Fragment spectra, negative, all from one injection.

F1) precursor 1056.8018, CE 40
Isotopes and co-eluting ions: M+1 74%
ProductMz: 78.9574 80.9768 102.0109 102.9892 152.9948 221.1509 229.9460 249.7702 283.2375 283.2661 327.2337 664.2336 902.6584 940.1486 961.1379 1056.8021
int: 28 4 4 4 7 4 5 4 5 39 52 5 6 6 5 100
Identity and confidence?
Likely formula C63H112NO9P ([M-H]-, ion C63H111NO9P-). RT 14.7 min.

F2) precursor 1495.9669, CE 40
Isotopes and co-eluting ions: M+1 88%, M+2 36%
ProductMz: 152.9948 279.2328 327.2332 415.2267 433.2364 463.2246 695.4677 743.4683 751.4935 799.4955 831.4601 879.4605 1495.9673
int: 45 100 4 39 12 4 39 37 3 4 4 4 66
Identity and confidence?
Likely formula C85H142O17P2 ([M-H]-, ion C85H141O17P2-). Class: Glycerophospholipids. RT 14.8 min.
Peak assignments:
  m/z 1495.9673 precursor
  m/z 463.2246 C25H36O6P-
  m/z 433.2364 C21H38O7P-
  m/z 415.2267 C28H31O3-
  m/z 327.2332 C22H31O2-
  m/z 279.2328 C18H31O2-
  m/z 152.9948 C3H6O5P-

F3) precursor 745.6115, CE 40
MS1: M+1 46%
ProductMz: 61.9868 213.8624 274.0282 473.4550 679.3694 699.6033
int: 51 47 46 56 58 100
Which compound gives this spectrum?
Tentative composition C45H81N2O6-. This scan alone may not settle the call. RT 14.9 min.

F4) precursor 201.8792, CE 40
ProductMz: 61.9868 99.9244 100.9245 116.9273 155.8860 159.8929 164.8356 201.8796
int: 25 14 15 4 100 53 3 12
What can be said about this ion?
Reads as inorganic or metal-containing ion. The spectrum may be mixed. RT 14.7 min.

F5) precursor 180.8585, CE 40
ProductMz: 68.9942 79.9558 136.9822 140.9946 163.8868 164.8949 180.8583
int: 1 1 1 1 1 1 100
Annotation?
Reads as inorganic or metal-containing ion. This scan alone may not settle the call. RT 14.7 min.

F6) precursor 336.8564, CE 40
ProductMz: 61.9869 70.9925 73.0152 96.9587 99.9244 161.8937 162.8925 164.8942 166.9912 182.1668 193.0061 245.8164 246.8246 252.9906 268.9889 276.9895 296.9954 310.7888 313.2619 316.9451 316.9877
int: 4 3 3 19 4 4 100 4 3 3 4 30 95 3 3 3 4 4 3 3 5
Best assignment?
Reads as inorganic or metal-containing ion. RT 14.7 min.

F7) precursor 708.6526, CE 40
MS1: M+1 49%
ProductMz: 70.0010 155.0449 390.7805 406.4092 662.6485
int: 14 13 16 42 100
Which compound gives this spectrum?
Tentative composition C44H86NO5-. This scan alone may not settle the call. RT 14.8 min.

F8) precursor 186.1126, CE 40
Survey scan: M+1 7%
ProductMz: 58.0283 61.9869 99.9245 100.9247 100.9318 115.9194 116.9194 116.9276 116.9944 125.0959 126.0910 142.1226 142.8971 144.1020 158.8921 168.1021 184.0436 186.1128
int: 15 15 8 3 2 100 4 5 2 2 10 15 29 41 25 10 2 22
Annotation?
Tentative composition C9H16NO3-. Some main peaks are unassigned, so the spectrum may be mixed. RT 14.7 min.

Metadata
Organism: Mus musculus
Acquired on: Thermo Q Exactive Plus Orbitrap
Study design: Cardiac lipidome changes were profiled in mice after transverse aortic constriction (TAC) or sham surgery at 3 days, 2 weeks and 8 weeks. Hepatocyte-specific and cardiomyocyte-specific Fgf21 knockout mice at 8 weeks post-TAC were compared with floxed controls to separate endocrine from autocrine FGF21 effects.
Method: negative ion mode, reversed phase C18
Genotype: hepatocyte-specific Fgf21 knockout (Alb-Cre)
Treatment: transverse aortic constriction
Material: heart
Time: 8 weeks post-surgery
Data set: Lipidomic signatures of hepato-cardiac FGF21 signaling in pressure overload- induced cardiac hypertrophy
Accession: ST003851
